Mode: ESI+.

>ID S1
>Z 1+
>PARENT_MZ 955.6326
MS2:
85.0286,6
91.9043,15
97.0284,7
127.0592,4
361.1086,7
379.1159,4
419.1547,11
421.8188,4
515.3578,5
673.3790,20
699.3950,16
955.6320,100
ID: Small ions: 97.0284 C5H5O2+, 85.0286 C4H5O2+. Retention 11.1 min.

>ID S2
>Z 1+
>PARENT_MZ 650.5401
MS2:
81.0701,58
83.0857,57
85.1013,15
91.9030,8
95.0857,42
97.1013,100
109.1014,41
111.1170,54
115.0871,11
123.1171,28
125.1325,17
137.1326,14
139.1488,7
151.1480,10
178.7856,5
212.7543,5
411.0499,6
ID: Small ions: 111.1170 C8H15+, 97.1013 C7H13+, 95.0857 C7H11+, 83.0857 C6H11+, 81.0701 C6H9+. Retention 11.3 min.

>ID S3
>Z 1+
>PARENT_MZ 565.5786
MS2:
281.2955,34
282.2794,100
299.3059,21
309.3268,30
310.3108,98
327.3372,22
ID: Formula candidates: C35H73N4O+ (86% of fragment height). The first would be C35H72N4O as [M+H]+. If C35H73N4O+: main product ions: 310.3108 C20H40NO+, 309.3268 C20H41N2+, 282.2794 C18H36NO+, 281.2955 C18H37N2+. Retention 11.3 min.

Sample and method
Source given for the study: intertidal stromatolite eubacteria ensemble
Instrument: Q Exactive
Preparation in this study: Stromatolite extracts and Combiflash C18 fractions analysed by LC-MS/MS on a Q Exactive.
Setting: intertidal pool
Dataset: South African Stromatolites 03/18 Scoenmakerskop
